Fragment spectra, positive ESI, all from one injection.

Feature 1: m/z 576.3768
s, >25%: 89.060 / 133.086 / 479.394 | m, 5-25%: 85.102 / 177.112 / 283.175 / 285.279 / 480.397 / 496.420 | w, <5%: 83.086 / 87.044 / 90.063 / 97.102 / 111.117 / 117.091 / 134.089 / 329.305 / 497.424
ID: Tentatively CCCCCCCCCCCCCCOCCOCCOCCOCCOCCOCCOS(=O)(=O)O or a related isomer (C26H54O10S, [M+NH4]+). Class: Organic sulfuric acids and derivatives. Eluted at 362 s.
Peaks: 85.102 C6H13+; 89.060 C4H9O2+; 97.102 C7H13+; 133.086 C6H13O3+; 177.112 C8H17O4+; 283.175 C12H27O7+; 285.279 C18H37O2+; 479.394 C26H55O7+ (H3NO3S lost)
Possible structures for C26H54O10S [M+NH4]+ (probability): 0.54 CCCCCCCCCCCCCCOCCOCCOCCOCCOCCOCCOS(=O)(=O)O; 0.46 not listed

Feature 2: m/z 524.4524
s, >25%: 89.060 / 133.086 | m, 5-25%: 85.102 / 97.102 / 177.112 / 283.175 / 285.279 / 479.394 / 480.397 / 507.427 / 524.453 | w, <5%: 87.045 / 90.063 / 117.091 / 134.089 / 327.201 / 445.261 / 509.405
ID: Tentatively CCCCCCCCCCCCCCCCOCCOCCOCCOCCOCCOCCO or a related isomer (C28H58O7, [M+NH4]+). Class: Organooxygen compounds. Eluted at 362 s.
Peaks: 85.102 C6H13+; 87.045 C4H7O2+; 97.102 C7H13+; 117.091 C6H13O2+; 283.175 C12H27O7+; 285.279 C18H37O2+; 479.394 C26H55O7+ (C2H7N lost); 507.427 C28H59O7+ (NH3 lost); 524.453 C28H62NO7+ (precursor)
Possible structures for C28H58O7 [M+NH4]+ (probability): 0.56 CCCCCCCCCCCCCCCCOCCOCCOCCOCCOCCOCCO; 0.44 not listed

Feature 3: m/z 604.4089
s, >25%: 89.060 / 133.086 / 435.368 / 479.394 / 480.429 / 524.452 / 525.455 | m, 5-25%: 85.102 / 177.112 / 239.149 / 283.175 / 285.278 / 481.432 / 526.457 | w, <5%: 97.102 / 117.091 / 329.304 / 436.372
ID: Tentative composition C28H62NO10S+. This spectrum alone may not be enough to confirm it. Eluted at 362 s.
Peaks: 85.102 C6H13+; 89.060 C4H9O2+; 117.091 C6H13O2+; 133.086 C6H13O3+; 177.112 C8H17O4+; 239.149 C10H23O6+; 283.175 C12H27O7+; 285.278 C18H37O2+; 435.368 C24H51O6+; 479.394 C26H55O7+
Possible structures for C28H58O10S [M+NH4]+ (probability): 0.30 CCCCCCCCCCCCCCCCOCCOCCOCCOCCOCCOCCOS(=O)(=O)O; 0.70 not listed

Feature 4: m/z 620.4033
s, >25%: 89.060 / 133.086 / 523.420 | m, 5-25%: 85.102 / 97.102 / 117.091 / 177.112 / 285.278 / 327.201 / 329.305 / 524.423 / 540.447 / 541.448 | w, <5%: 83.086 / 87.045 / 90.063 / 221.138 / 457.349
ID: [M+NH4]+ of C28H58O11S; probably CCCCCCCCCCCCCCOCCOCCOCCOCCOCCOCCOCCOS(=O)(=O)O or a near isomer. Eluted at 363 s.
Peaks: 85.102 C6H13+; 89.060 C4H9O2+; 97.102 C7H13+; 117.091 C6H13O2+; 133.086 C6H13O3+; 177.112 C8H17O4+; 221.138 C10H21O5+; 285.278 C18H37O2+; 327.201 C14H31O8+; 329.305 C20H41O3+; 523.420 C28H59O8+ (H3NO3S lost)
Possible structures for C28H58O11S [M+NH4]+ (probability): 0.71 CCCCCCCCCCCCCCOCCOCCOCCOCCOCCOCCOCCOS(=O)(=O)O; 0.29 not listed

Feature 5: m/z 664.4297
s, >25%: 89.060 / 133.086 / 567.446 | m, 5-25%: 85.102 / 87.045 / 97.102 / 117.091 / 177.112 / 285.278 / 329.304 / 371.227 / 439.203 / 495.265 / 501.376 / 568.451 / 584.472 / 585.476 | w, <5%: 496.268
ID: Likely formula C30H62O12S ([M+NH4]+, ion C30H66NO12S+). Class: Organic sulfuric acids and derivatives. Eluted at 364 s.
Peaks: 85.102 C6H13+; 87.045 C4H7O2+; 89.060 C4H9O2+; 97.102 C7H13+; 117.091 C6H13O2+; 133.086 C6H13O3+; 177.112 C8H17O4+; 285.278 C18H37O2+; 329.304 C20H41O3+; 371.227 C16H35O9+; 567.446 C30H63O9+ (H3NO3S lost)
Possible structures for C30H62O12S [M+NH4]+ (probability): 0.50 CCCCCCCCCCCCCCOCCOCCOCCOCCOCCOCCOCCOCCOS(=O)(=O)O; 0.50 not listed

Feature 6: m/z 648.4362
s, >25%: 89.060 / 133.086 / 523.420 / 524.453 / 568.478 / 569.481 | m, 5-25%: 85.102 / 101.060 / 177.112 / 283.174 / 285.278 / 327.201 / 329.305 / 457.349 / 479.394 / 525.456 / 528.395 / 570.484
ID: Fragments with one fitting formula: 133.086 C6H13O3+, 101.060 C5H9O2+, 89.060 C4H9O2+, 85.102 C6H13+. Possible markers: 133.086 (polyethylene glycol unit), 89.060 (polyethylene glycol unit). No formula scored well. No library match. Eluted at 364 s.

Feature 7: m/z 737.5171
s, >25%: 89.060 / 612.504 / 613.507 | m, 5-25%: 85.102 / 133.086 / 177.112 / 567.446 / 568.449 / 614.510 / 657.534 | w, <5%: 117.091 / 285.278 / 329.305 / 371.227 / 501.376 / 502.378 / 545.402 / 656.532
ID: Fragments with one fitting formula: 133.086 C6H13O3+, 89.060 C4H9O2+, 85.102 C6H13+. Possible markers: 133.086 (polyethylene glycol unit), 89.060 (polyethylene glycol unit). No formula scored well. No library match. Eluted at 364 s.

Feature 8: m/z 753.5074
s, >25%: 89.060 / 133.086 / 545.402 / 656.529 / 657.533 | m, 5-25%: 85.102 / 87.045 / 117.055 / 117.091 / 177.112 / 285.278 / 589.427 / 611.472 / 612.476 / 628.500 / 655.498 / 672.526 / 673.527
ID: Fragments with one fitting formula: 133.086 C6H13O3+, 117.091 C6H13O2+, 117.055 C5H9O3+, 89.060 C4H9O2+, 87.045 C4H7O2+, 85.102 C6H13+. Possible markers: 133.086 (polyethylene glycol unit), 89.060 (polyethylene glycol unit). No formula scored well. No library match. Eluted at 365 s.

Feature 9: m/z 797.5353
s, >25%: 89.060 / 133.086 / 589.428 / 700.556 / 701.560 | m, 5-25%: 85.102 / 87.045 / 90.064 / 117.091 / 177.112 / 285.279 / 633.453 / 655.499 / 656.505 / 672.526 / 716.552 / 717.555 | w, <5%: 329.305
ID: Fragments with one fitting formula: 133.086 C6H13O3+, 117.091 C6H13O2+, 89.060 C4H9O2+, 87.045 C4H7O2+, 85.102 C6H13+. Possible markers: 133.086 (polyethylene glycol unit), 89.060 (polyethylene glycol unit). No formula scored well. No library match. Eluted at 365 s.

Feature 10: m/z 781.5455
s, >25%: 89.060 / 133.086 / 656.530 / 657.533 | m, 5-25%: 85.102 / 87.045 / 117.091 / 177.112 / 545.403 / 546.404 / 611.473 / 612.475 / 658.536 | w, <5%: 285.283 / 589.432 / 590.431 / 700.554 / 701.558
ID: Fragments with one fitting formula: 133.086 C6H13O3+, 117.091 C6H13O2+, 89.060 C4H9O2+, 87.045 C4H7O2+, 85.102 C6H13+. Possible markers: 133.086 (polyethylene glycol unit), 89.060 (polyethylene glycol unit). No formula scored well. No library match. Eluted at 365 s.

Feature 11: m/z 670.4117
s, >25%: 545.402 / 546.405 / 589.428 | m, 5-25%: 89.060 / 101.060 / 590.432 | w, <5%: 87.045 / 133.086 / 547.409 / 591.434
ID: Fragments with one fitting formula: 101.060 C5H9O2+, 89.060 C4H9O2+. No formula scored well. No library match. Eluted at 365 s.

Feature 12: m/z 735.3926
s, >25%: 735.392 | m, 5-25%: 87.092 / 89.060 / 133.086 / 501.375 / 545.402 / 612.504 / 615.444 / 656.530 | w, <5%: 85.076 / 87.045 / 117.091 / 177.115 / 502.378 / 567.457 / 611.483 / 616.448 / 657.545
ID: Fragments with one fitting formula: 117.091 C6H13O2+, 89.060 C4H9O2+, 87.092 C4H11N2+, 85.076 C4H9N2+. Possible markers: 89.060 (polyethylene glycol unit). No formula scored well. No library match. Eluted at 367 s.

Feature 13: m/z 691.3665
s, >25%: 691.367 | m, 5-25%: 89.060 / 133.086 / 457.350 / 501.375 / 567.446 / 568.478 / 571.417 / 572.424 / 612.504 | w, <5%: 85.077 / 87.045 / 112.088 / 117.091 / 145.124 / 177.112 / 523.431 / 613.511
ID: Fragments with one fitting formula: 133.086 C6H13O3+, 117.091 C6H13O2+, 89.060 C4H9O2+, 87.045 C4H7O2+, 85.077 C4H9N2+. Possible markers: 133.086 (polyethylene glycol unit), 89.060 (polyethylene glycol unit). No formula scored well. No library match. Eluted at 367 s.

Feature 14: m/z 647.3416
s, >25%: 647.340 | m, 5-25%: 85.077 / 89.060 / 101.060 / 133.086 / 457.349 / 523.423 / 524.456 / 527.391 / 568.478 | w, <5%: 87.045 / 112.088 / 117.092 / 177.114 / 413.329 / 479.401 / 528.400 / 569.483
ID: Fragments with one fitting formula: 133.086 C6H13O3+, 101.060 C5H9O2+, 89.060 C4H9O2+, 85.077 C4H9N2+. Possible markers: 133.086 (polyethylene glycol unit), 89.060 (polyethylene glycol unit). No formula scored well. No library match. Eluted at 367 s.

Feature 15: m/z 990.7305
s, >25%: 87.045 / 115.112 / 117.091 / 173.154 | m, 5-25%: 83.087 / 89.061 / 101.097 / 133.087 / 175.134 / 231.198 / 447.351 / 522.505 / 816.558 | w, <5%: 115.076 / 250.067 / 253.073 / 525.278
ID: Fragments with one fitting formula: 117.091 C6H13O2+, 115.112 C7H15O+, 87.045 C4H7O2+. No formula scored well. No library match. Eluted at 368 s.

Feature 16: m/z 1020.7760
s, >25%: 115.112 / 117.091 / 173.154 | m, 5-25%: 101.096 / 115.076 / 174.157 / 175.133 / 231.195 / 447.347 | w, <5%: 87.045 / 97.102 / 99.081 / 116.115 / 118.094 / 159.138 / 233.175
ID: Tentative composition C52H110NO17+. Eluted at 368 s.
Peaks: 97.102 C7H13+; 101.096 C6H13O+; 115.076 C6H11O2+; 115.112 C7H15O+; 117.091 C6H13O2+; 173.154 C10H21O2+; 175.133 C9H19O3+; 231.195 C13H27O3+; 447.347 C28H47O4+
Possible structures for C52H106O17 [M+NH4]+ (probability): 0.48 CCCCOCC(C)OCC(C)OCC(C)OCC(C)OCC(C)OCC(C)OCC(C)OCC(C)OCC(C)OCC(C)OCC(C)OCC(C)OCC(C)OCC(C)OCC(C)OCC(C)O; 0.52 not listed

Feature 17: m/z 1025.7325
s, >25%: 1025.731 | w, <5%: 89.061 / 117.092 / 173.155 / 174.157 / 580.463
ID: Tentative composition C52H106NaO17+. Another ion of the same compound would help confirm this. Eluted at 368 s.

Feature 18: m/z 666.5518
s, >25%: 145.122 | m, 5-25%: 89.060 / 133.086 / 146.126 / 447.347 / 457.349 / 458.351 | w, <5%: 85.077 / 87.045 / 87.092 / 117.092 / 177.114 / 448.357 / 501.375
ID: Fragments with one fitting formula: 145.122 C8H17O2+, 133.086 C6H13O3+, 89.060 C4H9O2+. No formula scored well. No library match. Eluted at 369 s.

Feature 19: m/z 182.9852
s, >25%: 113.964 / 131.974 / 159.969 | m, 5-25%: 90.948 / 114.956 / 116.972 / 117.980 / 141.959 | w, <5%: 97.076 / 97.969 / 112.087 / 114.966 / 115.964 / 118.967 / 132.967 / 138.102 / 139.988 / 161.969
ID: Reads as inorganic or metal-containing ion. Eluted at 369 s.

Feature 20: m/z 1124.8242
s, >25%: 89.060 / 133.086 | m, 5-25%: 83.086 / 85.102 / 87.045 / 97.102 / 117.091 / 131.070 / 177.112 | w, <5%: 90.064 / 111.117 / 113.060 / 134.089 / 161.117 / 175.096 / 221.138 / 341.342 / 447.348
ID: Tentatively CCCCCCCCCCCCCCCCCCOCCOCCOCCOCCOCCOCCOCCOCCOCCOCCOCCOCCOCCOCCOCCOCCOCCOCCOCCO or a related isomer (C56H114O20, [M+NH4]+). Eluted at 373 s.
Peaks: 83.086 C6H11+; 85.102 C6H13+; 87.045 C4H7O2+; 89.060 C4H9O2+; 97.102 C7H13+; 117.091 C6H13O2+; 131.070 C6H11O3+; 133.086 C6H13O3+; 177.112 C8H17O4+
Possible structures for C56H114O20 [M+NH4]+ (probability): 0.41 CCCCCCCCCCCCCCCCCCOCCOCCOCCOCCOCCOCCOCCOCCOCCOCCOCCOCCOCCOCCOCCOCCOCCOCCOCCO; 0.59 not listed

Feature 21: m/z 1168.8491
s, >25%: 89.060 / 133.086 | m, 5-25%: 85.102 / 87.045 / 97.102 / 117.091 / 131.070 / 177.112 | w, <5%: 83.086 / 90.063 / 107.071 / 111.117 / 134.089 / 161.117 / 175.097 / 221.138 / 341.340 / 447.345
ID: Tentatively CCCCCCCCCCCCCCCCCCOCCOCCOCCOCCOCCOCCOCCOCCOCCOCCOCCOCCOCCOCCOCCOCCOCCOCCOCCOCCO or a related isomer (C58H118O21, [M+NH4]+). Eluted at 373 s.
Peaks: 83.086 C6H11+; 85.102 C6H13+; 87.045 C4H7O2+; 89.060 C4H9O2+; 97.102 C7H13+; 117.091 C6H13O2+; 131.070 C6H11O3+; 133.086 C6H13O3+; 177.112 C8H17O4+
Possible structures for C58H118O21 [M+NH4]+ (probability): 0.53 CCCCCCCCCCCCCCCCCCOCCOCCOCCOCCOCCOCCOCCOCCOCCOCCOCCOCCOCCOCCOCCOCCOCCOCCOCCOCCO; 0.47 not listed

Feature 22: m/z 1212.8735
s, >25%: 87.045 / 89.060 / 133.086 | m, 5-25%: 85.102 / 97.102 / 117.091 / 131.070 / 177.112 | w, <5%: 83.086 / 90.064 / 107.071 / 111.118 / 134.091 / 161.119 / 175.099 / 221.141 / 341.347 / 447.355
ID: Likely formula C60H122O22 ([M+NH4]+, ion C60H126NO22+). Eluted at 373 s.
Peaks: 83.086 C6H11+; 85.102 C6H13+; 87.045 C4H7O2+; 89.060 C4H9O2+; 97.102 C7H13+; 111.118 C8H15+; 117.091 C6H13O2+; 131.070 C6H11O3+; 133.086 C6H13O3+; 177.112 C8H17O4+
Possible structures for C60H122O22 [M+NH4]+ (probability): 0.42 CCCCCCCCCCCCCCCCCCOCCOCCOCCOCCOCCOCCOCCOCCOCCOCCOCCOCCOCCOCCOCCOCCOCCOCCOCCOCCOCCO; 0.58 not listed

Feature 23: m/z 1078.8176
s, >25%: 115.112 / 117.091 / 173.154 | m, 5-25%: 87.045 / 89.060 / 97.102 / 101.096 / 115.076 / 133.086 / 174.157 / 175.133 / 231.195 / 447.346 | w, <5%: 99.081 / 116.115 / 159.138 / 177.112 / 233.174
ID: Fragments with one fitting formula: 133.086 C6H13O3+, 117.091 C6H13O2+, 115.112 C7H15O+, 115.076 C6H11O2+, 101.096 C6H13O+, 97.102 C7H13+, 89.060 C4H9O2+, 87.045 C4H7O2+. Possible markers: 89.060 (polyethylene glycol unit). No formula scored well. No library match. Eluted at 374 s.

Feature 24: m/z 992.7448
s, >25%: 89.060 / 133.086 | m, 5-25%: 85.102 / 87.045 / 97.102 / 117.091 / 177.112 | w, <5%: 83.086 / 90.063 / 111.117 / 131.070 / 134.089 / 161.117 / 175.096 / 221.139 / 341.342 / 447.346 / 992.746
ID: Tentatively CCCCCCCCCCCCCCCCCCOCCOCCOCCOCCOCCOCCOCCOCCOCCOCCOCCOCCOCCOCCOCCOCCO or a related isomer (C50H102O17, [M+NH4]+). Eluted at 374 s.
Peaks: 83.086 C6H11+; 85.102 C6H13+; 87.045 C4H7O2+; 89.060 C4H9O2+; 97.102 C7H13+; 111.117 C8H15+; 117.091 C6H13O2+; 131.070 C6H11O3+; 133.086 C6H13O3+; 177.112 C8H17O4+; 992.746 C50H106NO17+ (precursor)
Possible structures for C50H102O17 [M+NH4]+ (probability): 0.53 CCCCCCCCCCCCCCCCCCOCCOCCOCCOCCOCCOCCOCCOCCOCCOCCOCCOCCOCCOCCOCCOCCO; 0.04 CC(C)CCCCCCCCCCCCCCCOCCOCCOCCOCCOCCOCCOCCOCCOCCOCCOCCOCCOCCOCCOCCOCCO; 0.43 not listed

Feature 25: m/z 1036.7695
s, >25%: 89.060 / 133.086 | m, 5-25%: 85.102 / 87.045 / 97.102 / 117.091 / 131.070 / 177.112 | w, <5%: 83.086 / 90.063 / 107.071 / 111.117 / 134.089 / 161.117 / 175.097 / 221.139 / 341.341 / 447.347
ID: Likely formula C52H106O18 ([M+NH4]+, ion C52H110NO18+). Eluted at 374 s.
Peaks: 83.086 C6H11+; 85.102 C6H13+; 87.045 C4H7O2+; 89.060 C4H9O2+; 97.102 C7H13+; 111.117 C8H15+; 117.091 C6H13O2+; 131.070 C6H11O3+; 133.086 C6H13O3+; 177.112 C8H17O4+
Possible structures for C52H106O18 [M+NH4]+ (probability): 0.48 CCCCCCCCCCCCCCCCCCOCCOCCOCCOCCOCCOCCOCCOCCOCCOCCOCCOCCOCCOCCOCCOCCOCCO; 0.52 not listed

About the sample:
Listed for the study as a whole: Homo sapiens, environmental samples
Instrument: Orbitrap (Q-Exactive)
Study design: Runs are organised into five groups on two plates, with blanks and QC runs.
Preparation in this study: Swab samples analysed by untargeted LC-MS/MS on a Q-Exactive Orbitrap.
Material: swab
